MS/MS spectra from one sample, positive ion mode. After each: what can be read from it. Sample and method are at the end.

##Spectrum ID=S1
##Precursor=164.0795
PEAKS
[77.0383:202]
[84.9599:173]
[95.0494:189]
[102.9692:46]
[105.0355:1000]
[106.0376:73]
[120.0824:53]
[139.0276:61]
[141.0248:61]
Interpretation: The ion is C10H11O2+. What was isolated is the M+1 isotope of that ion. tR 4.6 min.

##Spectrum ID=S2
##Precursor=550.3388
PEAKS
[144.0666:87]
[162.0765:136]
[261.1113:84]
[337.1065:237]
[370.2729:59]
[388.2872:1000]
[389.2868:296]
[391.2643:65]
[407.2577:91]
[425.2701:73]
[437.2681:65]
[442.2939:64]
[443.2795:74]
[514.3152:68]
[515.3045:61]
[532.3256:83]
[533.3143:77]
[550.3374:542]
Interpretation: Fragments with one fitting formula: 162.0765 C6H12NO4+. tR 4.6 min.

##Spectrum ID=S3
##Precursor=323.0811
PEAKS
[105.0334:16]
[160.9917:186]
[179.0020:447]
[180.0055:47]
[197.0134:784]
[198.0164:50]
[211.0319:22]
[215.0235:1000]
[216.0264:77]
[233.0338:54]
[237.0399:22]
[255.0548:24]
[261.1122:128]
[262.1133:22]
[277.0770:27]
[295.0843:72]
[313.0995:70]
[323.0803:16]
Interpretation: Likely metal adduct ion. (p = 0.58). tR 4.6 min.

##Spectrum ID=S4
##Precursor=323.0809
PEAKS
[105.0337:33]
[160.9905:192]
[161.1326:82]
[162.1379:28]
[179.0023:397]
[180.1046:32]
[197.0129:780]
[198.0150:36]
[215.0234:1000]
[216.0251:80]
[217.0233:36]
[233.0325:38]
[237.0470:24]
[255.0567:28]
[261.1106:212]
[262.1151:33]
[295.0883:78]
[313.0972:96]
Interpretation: Likely metal adduct ion. (p = 0.58). tR 4.6 min.

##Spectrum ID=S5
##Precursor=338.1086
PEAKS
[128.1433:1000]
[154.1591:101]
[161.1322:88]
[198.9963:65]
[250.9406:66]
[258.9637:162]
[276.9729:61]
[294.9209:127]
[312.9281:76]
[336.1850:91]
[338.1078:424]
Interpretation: Fragments with one fitting formula: 128.1433 C8H18N+. Candidate ion formulas, none certain: C18H22Cl2NO+, score 0.28. tR 4.7 min.

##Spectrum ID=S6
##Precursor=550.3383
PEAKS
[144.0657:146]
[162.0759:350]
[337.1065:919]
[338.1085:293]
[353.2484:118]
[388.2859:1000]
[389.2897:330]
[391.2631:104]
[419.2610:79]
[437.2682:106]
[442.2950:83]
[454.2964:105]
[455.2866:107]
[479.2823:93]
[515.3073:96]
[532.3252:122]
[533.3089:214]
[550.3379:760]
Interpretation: Losses from the precursor: H2O to 532.3252. Fragments with one fitting formula: 144.0657 C6H10NO3+. tR 4.7 min.

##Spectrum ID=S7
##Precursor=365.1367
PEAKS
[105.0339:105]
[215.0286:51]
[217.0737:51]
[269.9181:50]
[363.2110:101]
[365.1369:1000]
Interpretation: The ion is C20H22NaO5+. This ion alone may not settle the call. tR 4.7 min.

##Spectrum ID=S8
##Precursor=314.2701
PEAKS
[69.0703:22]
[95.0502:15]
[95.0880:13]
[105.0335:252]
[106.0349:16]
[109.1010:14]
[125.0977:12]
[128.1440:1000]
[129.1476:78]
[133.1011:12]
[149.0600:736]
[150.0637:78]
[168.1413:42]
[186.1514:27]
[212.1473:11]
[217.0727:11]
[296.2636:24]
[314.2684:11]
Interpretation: Tentative composition C18H36NO3+. A better scan would help confirm this. (p = 0.78). tR 4.7 min.
Fragment ions: 105.0335 = C7H5O+ | 128.1440 = C8H18N+ | 314.2684 = C18H36NO3+ (precursor)

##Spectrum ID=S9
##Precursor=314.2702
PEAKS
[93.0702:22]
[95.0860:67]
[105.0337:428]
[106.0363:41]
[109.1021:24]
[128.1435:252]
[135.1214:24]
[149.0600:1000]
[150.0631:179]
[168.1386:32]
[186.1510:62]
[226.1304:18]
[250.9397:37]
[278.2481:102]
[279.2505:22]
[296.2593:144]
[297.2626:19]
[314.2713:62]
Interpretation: C18H36NO3+; most likely C18H35NO3 as [M+H]+. No structure assigned. tR 4.8 min.

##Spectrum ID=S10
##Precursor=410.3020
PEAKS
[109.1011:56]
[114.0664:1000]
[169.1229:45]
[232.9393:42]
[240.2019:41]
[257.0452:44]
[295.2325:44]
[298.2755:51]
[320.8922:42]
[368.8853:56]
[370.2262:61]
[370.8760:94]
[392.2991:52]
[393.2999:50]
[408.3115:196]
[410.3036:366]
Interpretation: Fragments with one fitting formula: 114.0664 C4H8N3O+, 109.1011 C8H13+. Candidate ion formulas, none certain: C22H40N3O4+, score 0.09. tR 5.0 min.

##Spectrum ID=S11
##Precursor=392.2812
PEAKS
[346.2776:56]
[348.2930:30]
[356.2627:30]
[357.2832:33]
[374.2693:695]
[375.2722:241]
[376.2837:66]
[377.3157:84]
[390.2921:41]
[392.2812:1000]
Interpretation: The ion is C23H38NO4+. A better scan would help confirm this. (p = 0.96). tR 5.0 min.
Fragment ions: 374.2693 = C23H36NO3+ (H2O lost) | 392.2812 = C23H38NO4+ (precursor)

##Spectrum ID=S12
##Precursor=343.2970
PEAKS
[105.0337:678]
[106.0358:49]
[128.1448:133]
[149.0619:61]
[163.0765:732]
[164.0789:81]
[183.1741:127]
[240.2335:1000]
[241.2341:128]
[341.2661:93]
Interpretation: Tentative composition C19H39N2O3+. A better scan would help confirm this. (p = 0.76). tR 5.2 min.
Fragment ions: 105.0337 = C7H5O+ | 163.0765 = C10H11O2+ | 183.1741 = C12H23O+ | 240.2335 = C15H30NO+

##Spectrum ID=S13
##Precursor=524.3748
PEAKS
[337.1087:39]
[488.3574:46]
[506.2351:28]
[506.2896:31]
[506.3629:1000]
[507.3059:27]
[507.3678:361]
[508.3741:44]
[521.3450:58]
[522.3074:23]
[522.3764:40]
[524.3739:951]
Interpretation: Losses from the precursor: H2O to 506.3629. Candidate ion formulas, none certain: C26H55NO7P+, score 0.30. tR 5.3 min.

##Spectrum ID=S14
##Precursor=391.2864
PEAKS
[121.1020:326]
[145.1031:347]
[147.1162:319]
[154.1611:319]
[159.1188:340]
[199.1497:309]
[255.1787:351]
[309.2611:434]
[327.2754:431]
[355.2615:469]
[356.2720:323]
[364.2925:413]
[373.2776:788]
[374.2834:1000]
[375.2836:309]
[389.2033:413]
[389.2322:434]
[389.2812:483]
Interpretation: The ion is C24H39O4+. tR 5.4 min.

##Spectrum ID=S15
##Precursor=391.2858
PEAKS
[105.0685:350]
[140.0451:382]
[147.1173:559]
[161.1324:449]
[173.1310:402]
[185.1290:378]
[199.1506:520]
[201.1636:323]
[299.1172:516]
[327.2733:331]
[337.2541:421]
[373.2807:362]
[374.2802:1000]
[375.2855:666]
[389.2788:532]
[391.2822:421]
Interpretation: The ion is C24H39O4+. tR 5.4 min.

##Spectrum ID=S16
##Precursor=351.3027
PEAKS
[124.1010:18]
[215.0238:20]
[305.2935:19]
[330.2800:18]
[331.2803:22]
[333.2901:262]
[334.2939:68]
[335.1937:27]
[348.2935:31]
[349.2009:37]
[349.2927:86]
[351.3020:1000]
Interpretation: Tentative composition C21H39N2O2+. (p = 0.59). tR 5.5 min.
Fragment ions: 333.2901 = C21H37N2O+ (H2O lost) | 351.3020 = C21H39N2O2+ (precursor)

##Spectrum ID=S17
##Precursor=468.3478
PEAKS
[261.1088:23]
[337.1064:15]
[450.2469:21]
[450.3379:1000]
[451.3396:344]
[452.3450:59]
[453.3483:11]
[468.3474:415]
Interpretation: Tentative composition C30H46NO3+. (p = 0.63). tR 5.5 min.
Fragment ions: 450.3379 = C30H44NO2+ (H2O lost) | 468.3474 = C30H46NO3+ (precursor)

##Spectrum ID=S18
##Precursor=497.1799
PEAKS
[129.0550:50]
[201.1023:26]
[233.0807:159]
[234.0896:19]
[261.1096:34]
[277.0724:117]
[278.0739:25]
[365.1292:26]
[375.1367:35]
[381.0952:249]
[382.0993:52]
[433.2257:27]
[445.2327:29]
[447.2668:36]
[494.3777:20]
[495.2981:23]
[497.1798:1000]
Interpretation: C25H30NaO9+; most likely C25H30O9 as [M+Na]+. No structure assigned. Class: Benzene and substituted derivatives. (p = 0.87). tR 5.7 min.
Fragment ions: 129.0550 = C6H9O3+ | 233.0807 = C13H13O4+ | 261.1096 = C13H18NaO4+ | 381.0952 = C19H18NaO7+ | 497.1798 = C25H30NaO9+ (precursor)

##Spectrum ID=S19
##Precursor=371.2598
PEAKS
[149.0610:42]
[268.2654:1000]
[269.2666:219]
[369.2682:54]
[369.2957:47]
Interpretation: The ion is C24H35O3+. A better scan would help confirm this. Some main peaks are unassigned, so the spectrum may be mixed. tR 5.8 min.

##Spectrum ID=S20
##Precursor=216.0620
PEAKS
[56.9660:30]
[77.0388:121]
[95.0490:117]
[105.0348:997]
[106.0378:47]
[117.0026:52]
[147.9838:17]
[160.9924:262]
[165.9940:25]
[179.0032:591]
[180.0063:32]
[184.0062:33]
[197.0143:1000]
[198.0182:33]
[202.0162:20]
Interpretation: Fragments with one fitting formula: 95.0490 C6H7O+, 77.0388 C6H5+. tR 6.0 min.

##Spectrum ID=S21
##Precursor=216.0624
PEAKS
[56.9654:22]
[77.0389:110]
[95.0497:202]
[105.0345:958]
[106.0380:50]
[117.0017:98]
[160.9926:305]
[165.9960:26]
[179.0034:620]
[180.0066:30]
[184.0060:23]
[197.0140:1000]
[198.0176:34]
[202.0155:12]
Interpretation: Fragments with one fitting formula: 95.0497 C6H7O+, 77.0389 C6H5+. tR 6.0 min.

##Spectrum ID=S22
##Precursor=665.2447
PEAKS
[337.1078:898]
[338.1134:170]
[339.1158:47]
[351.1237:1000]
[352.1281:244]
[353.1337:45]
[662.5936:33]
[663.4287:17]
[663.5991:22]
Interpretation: Candidate ion formulas, none certain: C30H42NaO15+, score 0.59; C36H43O8P2+, score 0.30. Top candidate: [M+Na]+ of C30H42O15. Assuming C30H42NaO15+: peaks explained: 351.1237 C21H19O5+, 337.1078 C20H17O5+. tR 6.4 min.

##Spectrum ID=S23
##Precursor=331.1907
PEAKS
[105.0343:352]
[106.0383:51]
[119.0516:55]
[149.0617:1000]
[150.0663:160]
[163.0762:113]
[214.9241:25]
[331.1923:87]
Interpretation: Tentative composition C20H27O4+. A better scan would help confirm this. Some main peaks are unassigned, so the spectrum may be mixed. tR 6.4 min.

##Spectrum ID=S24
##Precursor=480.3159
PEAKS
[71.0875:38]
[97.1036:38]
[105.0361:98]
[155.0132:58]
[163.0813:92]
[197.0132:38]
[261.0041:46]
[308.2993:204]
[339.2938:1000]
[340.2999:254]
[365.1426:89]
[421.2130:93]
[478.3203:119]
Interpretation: Tentative composition C27H46NO4S+. The call may need more than this one scan. (p = 0.70). tR 6.6 min.
Structure candidates for C27H45NO4S [M+H]+, most likely first: CSCCNC(=O)CCC(C)C1CCC2C3C(=O)CC4CC(O)CCC4(C)C3CC(O)C12C: 46% | not listed: 54%
Fragment ions: 105.0361 = C4H9OS+ | 339.2938 = C24H37N+•

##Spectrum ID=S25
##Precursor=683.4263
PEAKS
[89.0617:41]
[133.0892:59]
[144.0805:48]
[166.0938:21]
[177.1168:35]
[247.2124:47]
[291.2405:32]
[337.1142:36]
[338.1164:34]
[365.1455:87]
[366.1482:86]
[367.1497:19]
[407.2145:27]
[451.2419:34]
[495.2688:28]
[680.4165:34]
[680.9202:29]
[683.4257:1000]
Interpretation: Fragments with one fitting formula: 144.0805 C10H10N+. tR 6.9 min.

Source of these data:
Organism or sample type: Homo sapiens
MS platform: impact
Material: Stool
Method: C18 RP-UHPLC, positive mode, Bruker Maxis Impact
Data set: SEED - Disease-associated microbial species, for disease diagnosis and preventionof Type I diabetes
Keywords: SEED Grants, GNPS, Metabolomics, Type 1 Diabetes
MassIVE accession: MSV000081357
